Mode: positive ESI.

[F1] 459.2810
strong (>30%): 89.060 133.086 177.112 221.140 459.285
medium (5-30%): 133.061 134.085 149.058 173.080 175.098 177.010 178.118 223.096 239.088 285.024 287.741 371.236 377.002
Low-mass fragments fit 89.060 C4H9O2+. Often a marker: 89.060 (polyethylene glycol unit); isomers are possible. Formula: undetermined. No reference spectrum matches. Eluted at 153 s.

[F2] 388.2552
strong (>30%): 371.228 [C16H35O9+ (loss of NH3)] 388.258 [precursor]
medium (5-30%): 89.061 95.074 133.085 137.095 [C9H13O+] 177.111 205.012 216.003 221.140 231.063 249.109 327.195 339.002 372.237 373.235 378.273 386.133
Likely Octaethylene glycol, OCCOCCOCCOCCOCCOCCOCCOCCO (C16H34O9, [M+NH4]+). This scan alone may not settle the call. Eluted at 138 s.
Chance of each structure for C16H34O9 [M+NH4]+: Octaethylene glycol, OCCOCCOCCOCCOCCOCCOCCOCCO 78%; not listed 22%

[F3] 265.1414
strong (>30%): 105.034 [C7H5O+] 207.099 [C10H16NaO3+ (loss of C3H6O)] 265.141 [precursor]
medium (5-30%): 95.092 115.073 125.988 149.059 163.043 163.073 [C8H12NaO2+] 164.035 165.089 [C8H14NaO2+] 172.950 197.010 209.119 212.983 220.945 249.037 249.146
Best ion formula, uncertain: C13H22NaO4+. Eluted at 150 s.

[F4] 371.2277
strong (>30%): 89.060 [C4H9O2+] 133.086 [C6H13O3+] 177.113 [C8H17O4+] 371.228 [precursor]
medium (5-30%): 90.063 134.087 211.131 215.035 217.088 221.046 230.114 244.084 283.180 284.182 293.178 310.162 317.866 363.060
Best ion formula, uncertain: C16H35O9+. Eluted at 138 s.

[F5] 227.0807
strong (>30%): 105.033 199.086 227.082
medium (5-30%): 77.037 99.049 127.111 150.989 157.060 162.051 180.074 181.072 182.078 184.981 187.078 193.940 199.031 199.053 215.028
Best ion formula, uncertain: C13H11N2O2+. Eluted at 138 s.

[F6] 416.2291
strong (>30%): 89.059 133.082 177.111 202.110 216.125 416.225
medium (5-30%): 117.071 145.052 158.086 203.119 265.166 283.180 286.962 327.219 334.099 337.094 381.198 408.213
The ion is C20H34NO8+. This scan alone may not settle the call. Eluted at 145 s.

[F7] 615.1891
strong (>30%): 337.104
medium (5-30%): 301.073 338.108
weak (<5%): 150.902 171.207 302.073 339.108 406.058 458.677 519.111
Formula: undetermined. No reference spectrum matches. Eluted at 134 s.

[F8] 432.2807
strong (>30%): 89.060 [C4H9O2+] 133.085 [C6H13O3+] 415.252 [C18H39O10+ (loss of NH3)] 432.279 [precursor]
medium (5-30%): 177.111 407.057 416.257
weak (<5%): 169.098 196.111 221.120 228.075 239.136 266.705 269.046 308.079 339.972 342.092 394.982
Tentatively Nonaethylene glycol, OCCOCCOCCOCCOCCOCCOCCOCCOCCO (C18H38O10, [M+NH4]+). Another ion of the same compound would help confirm this. Eluted at 146 s.

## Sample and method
Organism: Homo sapiens
Acquired on: maXis
Run details: material: feces
Dataset: Danone fermentation study
Tags: fecal, fermentation, fermented foods
